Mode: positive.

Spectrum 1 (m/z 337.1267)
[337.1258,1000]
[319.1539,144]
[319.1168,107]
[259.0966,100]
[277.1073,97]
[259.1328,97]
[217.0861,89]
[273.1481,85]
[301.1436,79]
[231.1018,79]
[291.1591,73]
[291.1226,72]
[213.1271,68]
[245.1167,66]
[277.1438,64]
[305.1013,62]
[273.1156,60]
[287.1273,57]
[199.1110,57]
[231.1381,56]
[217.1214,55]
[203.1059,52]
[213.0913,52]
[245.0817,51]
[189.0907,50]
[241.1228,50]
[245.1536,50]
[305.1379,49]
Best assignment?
Losses from the precursor: H2O to 319.1168, CH4O to 305.1013. No formula scored well. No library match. Retention 350 s.

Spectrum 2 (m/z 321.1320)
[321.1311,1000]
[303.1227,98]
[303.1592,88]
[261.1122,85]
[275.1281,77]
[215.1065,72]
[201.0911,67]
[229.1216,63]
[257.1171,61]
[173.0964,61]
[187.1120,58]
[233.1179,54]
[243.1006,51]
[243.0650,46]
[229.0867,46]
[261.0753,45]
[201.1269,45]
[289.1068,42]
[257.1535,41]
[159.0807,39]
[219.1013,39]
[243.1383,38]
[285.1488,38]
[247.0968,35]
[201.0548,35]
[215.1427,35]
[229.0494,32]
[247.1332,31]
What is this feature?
Losses from the precursor: H2O to 303.1227, CH4O to 289.1068, CH2O2 + H2O to 257.1171. No formula scored well. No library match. Retention 350 s.

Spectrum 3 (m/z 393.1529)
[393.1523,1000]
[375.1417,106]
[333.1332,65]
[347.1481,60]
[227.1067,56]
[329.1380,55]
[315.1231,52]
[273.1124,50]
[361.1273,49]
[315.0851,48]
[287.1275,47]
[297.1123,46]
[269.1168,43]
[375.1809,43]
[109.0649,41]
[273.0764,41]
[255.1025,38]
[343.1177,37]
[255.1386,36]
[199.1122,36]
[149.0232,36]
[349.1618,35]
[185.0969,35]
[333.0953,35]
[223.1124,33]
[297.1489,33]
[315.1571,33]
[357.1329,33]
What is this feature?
Likely formula C20H24O8 ([M+H]+, ion C20H25O8+). A better scan would help confirm this. Confidence 0.71. Retention 350 s.
Peak assignments: 109.0649 = C7H9O+ | 149.0232 = C8H5O3+ | 185.0969 = C13H13O+ | 199.1122 = C14H15O+ | 223.1124 = C16H15O+ | 227.1067 = C15H15O2+ | 255.1025 = C16H15O3+ | 255.1386 = C17H19O2+ | 269.1168 = C17H17O3+ | 273.0764 = C15H13O5+ | 273.1124 = C16H17O4+ | 287.1275 = C17H19O4+ | 297.1123 = C18H17O4+ (loss of C2H8O4) | 297.1489 = C19H21O3+ (loss of CH4O5) | 315.1231 = C18H19O5+ (loss of C2H6O3) | 329.1380 = C19H21O5+ (loss of CH2O2 + H2O) | 333.1332 = C18H21O6+ (loss of C2H4O2) | 343.1177 = C19H19O6+ (loss of CH6O2) | 347.1481 = C19H23O6+ (loss of CH2O2) | 357.1329 = C20H21O6+ (loss of 2 H2O) | 361.1273 = C19H21O7+ (loss of CH4O) | 393.1523 = C20H25O8+ (precursor)

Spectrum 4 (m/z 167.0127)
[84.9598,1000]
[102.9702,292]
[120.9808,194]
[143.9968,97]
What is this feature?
Reads as inorganic or metal-containing ion. Confidence 0.80. Retention 352 s.

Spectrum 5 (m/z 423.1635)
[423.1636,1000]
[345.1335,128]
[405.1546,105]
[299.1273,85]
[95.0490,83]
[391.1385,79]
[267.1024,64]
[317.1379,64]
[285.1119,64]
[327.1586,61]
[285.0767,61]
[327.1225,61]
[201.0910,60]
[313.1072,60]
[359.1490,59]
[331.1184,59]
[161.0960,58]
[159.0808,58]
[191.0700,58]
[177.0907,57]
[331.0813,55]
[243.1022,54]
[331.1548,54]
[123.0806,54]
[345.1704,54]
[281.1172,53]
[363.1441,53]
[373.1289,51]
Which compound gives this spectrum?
Likely formula C21H26O9 ([M+H]+, ion C21H27O9+). A better scan would help confirm this. Confidence 0.78. Retention 353 s.
Peak assignments: 95.0490 = C6H7O+ | 123.0806 = C8H11O+ | 159.0808 = C11H11O+ | 161.0960 = C11H13O+ | 177.0907 = C11H13O2+ | 191.0700 = C11H11O3+ | 201.0910 = C13H13O2+ | 243.1022 = C15H15O3+ | 281.1172 = C18H17O3+ | 285.1119 = C17H17O4+ | 299.1273 = C18H19O4+ | 313.1072 = C18H17O5+ | 317.1379 = C18H21O5+ | 327.1225 = C19H19O5+ (loss of C2H8O4) | 327.1586 = C20H23O4+ (loss of CH4O5) | 331.1184 = C18H19O6+ (loss of C3H8O3) | 331.1548 = C19H23O5+ (loss of C2H4O4) | 345.1335 = C19H21O6+ (loss of C2H6O3) | 345.1704 = C20H25O5+ (loss of CH2O4) | 359.1490 = C20H23O6+ (loss of CH2O2 + H2O) | 363.1441 = C19H23O7+ (loss of C2H4O2) | 373.1289 = C20H21O7+ (loss of CH6O2) | 391.1385 = C20H23O8+ (loss of CH4O) | 405.1546 = C21H25O8+ (loss of H2O) | 423.1636 = C21H27O9+ (precursor)

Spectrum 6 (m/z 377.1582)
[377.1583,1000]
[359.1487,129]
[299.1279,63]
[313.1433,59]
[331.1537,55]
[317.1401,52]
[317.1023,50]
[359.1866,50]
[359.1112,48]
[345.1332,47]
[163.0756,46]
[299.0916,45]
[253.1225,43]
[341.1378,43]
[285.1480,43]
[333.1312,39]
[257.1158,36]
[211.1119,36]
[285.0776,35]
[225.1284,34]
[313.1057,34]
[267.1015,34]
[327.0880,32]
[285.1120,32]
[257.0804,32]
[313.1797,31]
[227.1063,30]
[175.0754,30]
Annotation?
Composition C20H25O7+; not identified further. A better scan would help confirm this. Confidence 0.95. Retention 355 s.
Peak assignments: 163.0756 = C10H11O2+ | 175.0754 = C11H11O2+ | 211.1119 = C15H15O+ | 225.1284 = C16H17O+ | 227.1063 = C15H15O2+ | 253.1225 = C17H17O2+ | 257.0804 = C15H13O4+ | 267.1015 = C17H15O3+ | 285.1120 = C17H17O4+ (loss of C3H8O3) | 285.1480 = C18H21O3+ (loss of C2H4O4) | 299.0916 = C17H15O5+ (loss of C3H10O2) | 299.1279 = C18H19O4+ (loss of C2H6O3) | 313.1433 = C19H21O4+ (loss of CH2O2 + H2O) | 317.1023 = C17H17O6+ (loss of C3H8O) | 331.1537 = C19H23O5+ (loss of CH2O2) | 341.1378 = C20H21O5+ (loss of 2 H2O) | 345.1332 = C19H21O6+ (loss of CH4O) | 359.1487 = C20H23O6+ (loss of H2O) | 377.1583 = C20H25O7+ (precursor)
Structure candidates for C20H24O7 [M+H]+, most likely first: Ailanthone, C=C1C(O)C2(O)OCC34C(CC5C(C)=CC(=O)C(O)C5(C)C23)OC(=O)CC14 (10%) | something else (90%)

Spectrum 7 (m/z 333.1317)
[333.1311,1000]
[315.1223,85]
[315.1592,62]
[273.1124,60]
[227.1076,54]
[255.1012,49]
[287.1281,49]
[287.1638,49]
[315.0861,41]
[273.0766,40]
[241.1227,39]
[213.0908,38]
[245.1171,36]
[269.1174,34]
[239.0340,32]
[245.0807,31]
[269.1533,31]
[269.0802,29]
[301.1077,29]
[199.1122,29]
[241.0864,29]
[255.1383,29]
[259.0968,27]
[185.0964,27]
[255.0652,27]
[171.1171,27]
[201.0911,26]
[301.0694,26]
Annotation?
Losses from the precursor: H2O to 315.1223. By mass alone: 171.1171 C13H15+. No formula scored well. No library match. Retention 356 s.

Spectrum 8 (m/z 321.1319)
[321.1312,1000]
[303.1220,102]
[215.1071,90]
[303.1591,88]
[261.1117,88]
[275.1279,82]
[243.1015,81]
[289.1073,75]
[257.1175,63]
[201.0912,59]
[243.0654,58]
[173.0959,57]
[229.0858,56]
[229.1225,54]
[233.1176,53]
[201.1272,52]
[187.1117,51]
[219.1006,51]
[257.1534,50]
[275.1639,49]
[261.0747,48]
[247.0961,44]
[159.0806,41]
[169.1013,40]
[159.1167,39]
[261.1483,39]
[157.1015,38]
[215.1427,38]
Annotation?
Losses from the precursor: H2O to 303.1220, C2H4O2 to 261.1117. By mass alone: 169.1013 C13H13+, 159.1167 C12H15+, 157.1015 C12H13+. No formula scored well. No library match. Retention 356 s.

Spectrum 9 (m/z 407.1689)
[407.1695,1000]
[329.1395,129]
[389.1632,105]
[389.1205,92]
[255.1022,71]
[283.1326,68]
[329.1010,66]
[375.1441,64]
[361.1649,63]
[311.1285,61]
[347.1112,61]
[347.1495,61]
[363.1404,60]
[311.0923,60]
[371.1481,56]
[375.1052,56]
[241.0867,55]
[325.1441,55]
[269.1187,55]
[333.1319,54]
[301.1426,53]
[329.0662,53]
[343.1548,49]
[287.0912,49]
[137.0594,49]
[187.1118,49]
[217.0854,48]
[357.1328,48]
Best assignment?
Likely formula C21H26O8 ([M+H]+, ion C21H27O8+). A better scan would help confirm this. Confidence 0.74. Retention 357 s.
Peak assignments: 137.0594 = C8H9O2+ | 187.1118 = C13H15O+ | 217.0854 = C13H13O3+ | 241.0867 = C15H13O3+ | 255.1022 = C16H15O3+ | 283.1326 = C18H19O3+ | 287.0912 = C16H15O5+ | 301.1426 = C18H21O4+ | 311.0923 = C18H15O5+ (loss of C3H12O3) | 311.1285 = C19H19O4+ (loss of C2H8O4) | 325.1441 = C20H21O4+ (loss of CH6O4) | 329.1010 = C18H17O6+ (loss of C3H10O2) | 329.1395 = C19H21O5+ (loss of C2H6O3) | 343.1548 = C20H23O5+ (loss of CH2O2 + H2O) | 347.1495 = C19H23O6+ (loss of C2H4O2) | 357.1328 = C20H21O6+ (loss of CH6O2) | 361.1649 = C20H25O6+ (loss of CH2O2) | 371.1481 = C21H23O6+ (loss of 2 H2O) | 375.1441 = C20H23O7+ (loss of CH4O) | 407.1695 = C21H27O8+ (precursor)

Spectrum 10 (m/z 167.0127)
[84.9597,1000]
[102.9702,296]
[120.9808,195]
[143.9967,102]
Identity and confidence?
Reads as inorganic or metal-containing ion. Confidence 0.80. Retention 358 s.

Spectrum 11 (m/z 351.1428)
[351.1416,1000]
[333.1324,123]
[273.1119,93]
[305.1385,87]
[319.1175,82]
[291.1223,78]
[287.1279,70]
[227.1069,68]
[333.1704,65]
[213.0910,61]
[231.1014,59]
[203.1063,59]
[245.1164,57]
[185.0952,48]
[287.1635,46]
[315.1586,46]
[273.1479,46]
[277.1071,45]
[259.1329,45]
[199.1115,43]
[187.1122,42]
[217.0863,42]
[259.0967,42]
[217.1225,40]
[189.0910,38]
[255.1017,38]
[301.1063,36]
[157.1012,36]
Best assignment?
Losses from the precursor: H2O to 333.1324, CH4O to 319.1175, CH2O2 to 305.1385, C2H4O2 to 291.1223. Candidate ion formulas, none certain: C18H23O7+ (81% of fragment height); C17H20N4NaO3+ (81% of fragment height). Top candidate: [M+H]+ of C18H22O7. Under C18H23O7+: main product ions: 333.1324 C18H21O6+, 319.1175 C17H19O6+, 305.1385 C17H21O5+, 301.1063 C17H17O5+, 291.1223 C16H19O5+, 287.1279 C17H19O4+, 277.1071 C15H17O5+, 273.1479 C17H21O3+, 273.1119 C16H17O4+, 259.1329 C16H19O3+, 259.0967 C15H15O4+, 255.1017 C16H15O3+, 245.1164 C15H17O3+, 231.1014 C14H15O3+, 227.1069 C15H15O2+, 217.1225 C14H17O2+, 217.0863 C13H13O3+, 213.0910 C14H13O2+, 203.1063 C13H15O2+, 199.1115 C14H15O+, 189.0910 C12H13O2+, 187.1122 C13H15O+, 185.0952 C13H13O+, 157.1012 C12H13+. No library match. Retention 358 s.

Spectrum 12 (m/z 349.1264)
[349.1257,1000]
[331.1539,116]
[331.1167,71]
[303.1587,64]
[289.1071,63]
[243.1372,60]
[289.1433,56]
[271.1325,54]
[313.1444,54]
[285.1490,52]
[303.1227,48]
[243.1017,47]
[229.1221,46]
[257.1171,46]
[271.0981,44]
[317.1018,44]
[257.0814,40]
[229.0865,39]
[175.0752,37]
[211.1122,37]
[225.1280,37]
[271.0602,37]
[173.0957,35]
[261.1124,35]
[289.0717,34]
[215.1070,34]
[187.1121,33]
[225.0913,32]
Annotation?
Ion formula probably C16H22NaO7+. This ion alone may not settle the call. Retention 359 s.

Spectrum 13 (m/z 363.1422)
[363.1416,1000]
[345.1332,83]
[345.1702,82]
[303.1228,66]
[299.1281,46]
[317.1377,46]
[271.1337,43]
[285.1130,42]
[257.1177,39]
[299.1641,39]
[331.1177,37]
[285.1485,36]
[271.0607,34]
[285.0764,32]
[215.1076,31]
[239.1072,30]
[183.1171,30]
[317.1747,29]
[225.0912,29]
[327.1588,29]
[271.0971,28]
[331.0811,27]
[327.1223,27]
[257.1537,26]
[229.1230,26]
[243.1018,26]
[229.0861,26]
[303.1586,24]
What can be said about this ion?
Losses from the precursor: 2 H2O to 327.1223, CH2O2 to 317.1377. No formula scored well. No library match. Retention 360 s.

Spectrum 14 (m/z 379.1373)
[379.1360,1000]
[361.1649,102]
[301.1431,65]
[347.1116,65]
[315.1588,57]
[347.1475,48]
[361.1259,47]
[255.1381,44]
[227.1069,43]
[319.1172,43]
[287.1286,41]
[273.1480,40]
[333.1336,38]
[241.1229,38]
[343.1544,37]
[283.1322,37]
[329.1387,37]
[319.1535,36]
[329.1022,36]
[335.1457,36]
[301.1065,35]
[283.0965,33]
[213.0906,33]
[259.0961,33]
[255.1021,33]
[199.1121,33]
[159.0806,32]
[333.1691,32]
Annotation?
Losses from the precursor: H2O to 361.1259, CH4O to 347.1116, C2H4O2 to 319.1172. No formula scored well. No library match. Retention 361 s.

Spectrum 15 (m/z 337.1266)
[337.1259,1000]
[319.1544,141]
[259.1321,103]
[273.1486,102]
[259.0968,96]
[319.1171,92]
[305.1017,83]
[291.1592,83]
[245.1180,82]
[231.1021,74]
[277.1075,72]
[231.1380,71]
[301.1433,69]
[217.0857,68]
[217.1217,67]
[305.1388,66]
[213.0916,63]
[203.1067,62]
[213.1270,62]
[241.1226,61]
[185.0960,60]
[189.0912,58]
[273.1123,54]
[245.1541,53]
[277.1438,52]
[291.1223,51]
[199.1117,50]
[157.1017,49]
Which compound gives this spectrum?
Losses from the precursor: H2O to 319.1171, CH4O to 305.1017, CH2O2 to 291.1223. By mass alone: 157.1017 C12H13+. No formula scored well. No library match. Retention 362 s.

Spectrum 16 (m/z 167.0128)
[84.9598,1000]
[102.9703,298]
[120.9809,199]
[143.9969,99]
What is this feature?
Reads as inorganic or metal-containing ion. Confidence 0.80. Retention 364 s.

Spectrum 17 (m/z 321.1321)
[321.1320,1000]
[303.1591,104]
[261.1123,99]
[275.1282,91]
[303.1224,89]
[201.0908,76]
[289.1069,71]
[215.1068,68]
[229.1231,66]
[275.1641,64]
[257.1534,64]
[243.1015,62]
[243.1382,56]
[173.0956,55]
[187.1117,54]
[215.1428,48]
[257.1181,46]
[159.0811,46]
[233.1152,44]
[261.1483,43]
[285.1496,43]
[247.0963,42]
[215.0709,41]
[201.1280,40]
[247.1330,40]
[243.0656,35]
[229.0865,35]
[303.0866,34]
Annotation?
Composition C17H21O6+; not identified further. Confidence 1.00. Retention 365 s.
Peak assignments: 159.0811 = C11H11O+ | 173.0956 = C12H13O+ | 187.1117 = C13H15O+ | 201.0908 = C13H13O2+ | 201.1280 = C14H17O+ | 215.0709 = C13H11O3+ | 215.1068 = C14H15O2+ | 215.1428 = C15H19O+ | 229.0865 = C14H13O3+ (loss of C3H8O3) | 229.1231 = C15H17O2+ (loss of C2H4O4) | 243.0656 = C14H11O4+ (loss of C3H10O2) | 243.1015 = C15H15O3+ (loss of C2H6O3) | 243.1382 = C16H19O2+ (loss of CH2O4) | 247.0963 = C14H15O4+ (loss of C3H6O2) | 247.1330 = C15H19O3+ (loss of C2H2O3) | 257.1181 = C16H17O3+ (loss of CH2O2 + H2O) | 261.1123 = C15H17O4+ (loss of C2H4O2) | 275.1282 = C16H19O4+ (loss of CH2O2) | 289.1069 = C16H17O5+ (loss of CH4O) | 303.1224 = C17H19O5+ (loss of H2O) | 321.1320 = C17H21O6+ (precursor)

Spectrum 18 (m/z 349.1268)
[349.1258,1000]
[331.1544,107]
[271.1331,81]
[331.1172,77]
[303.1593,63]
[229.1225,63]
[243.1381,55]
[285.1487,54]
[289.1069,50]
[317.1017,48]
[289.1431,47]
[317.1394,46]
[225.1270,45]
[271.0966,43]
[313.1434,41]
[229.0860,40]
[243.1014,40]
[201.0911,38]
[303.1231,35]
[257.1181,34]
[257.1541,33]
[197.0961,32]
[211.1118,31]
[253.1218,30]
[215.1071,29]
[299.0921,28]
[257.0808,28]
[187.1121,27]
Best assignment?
Ion formula probably C16H22NaO7+. This ion alone may not settle the call. Retention 365 s.

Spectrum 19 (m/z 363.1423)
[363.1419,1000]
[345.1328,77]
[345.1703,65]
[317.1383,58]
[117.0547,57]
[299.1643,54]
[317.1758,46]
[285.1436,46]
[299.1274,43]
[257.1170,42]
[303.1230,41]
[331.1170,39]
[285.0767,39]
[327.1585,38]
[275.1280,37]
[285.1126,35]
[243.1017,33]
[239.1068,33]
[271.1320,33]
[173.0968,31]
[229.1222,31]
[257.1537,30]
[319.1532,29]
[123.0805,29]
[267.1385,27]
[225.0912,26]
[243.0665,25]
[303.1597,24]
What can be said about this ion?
Ion formula probably C19H23O7+. A better scan would help confirm this. Confidence 0.83. Retention 366 s.
Peak assignments: 117.0547 = C5H9O3+ | 123.0805 = C8H11O+ | 173.0968 = C12H13O+ | 225.0912 = C15H13O2+ | 229.1222 = C15H17O2+ | 239.1068 = C16H15O2+ | 243.1017 = C15H15O3+ | 257.1170 = C16H17O3+ | 257.1537 = C17H21O2+ | 267.1385 = C18H19O2+ (loss of CH4O5) | 271.1320 = C17H19O3+ (loss of C2H4O4) | 275.1280 = C16H19O4+ (loss of C3H4O3) | 285.0767 = C16H13O5+ (loss of C3H10O2) | 285.1126 = C17H17O4+ (loss of C2H6O3) | 299.1274 = C18H19O4+ (loss of CH2O2 + H2O) | 303.1230 = C17H19O5+ (loss of C2H4O2) | 317.1383 = C18H21O5+ (loss of CH2O2) | 319.1532 = C18H23O5+ (loss of CO2) | 331.1170 = C18H19O6+ (loss of CH4O) | 345.1328 = C19H21O6+ (loss of H2O) | 363.1419 = C19H23O7+ (precursor)

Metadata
Source given for the study: environmental samples
Instrument: Q Exactive
Material: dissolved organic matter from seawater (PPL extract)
Extract: solid phase extraction (PPL), methanol
Method: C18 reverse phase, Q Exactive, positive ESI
Study: Lab ETNP 2017 and 2018
Tags: DOM, marine metabolomes
Accession: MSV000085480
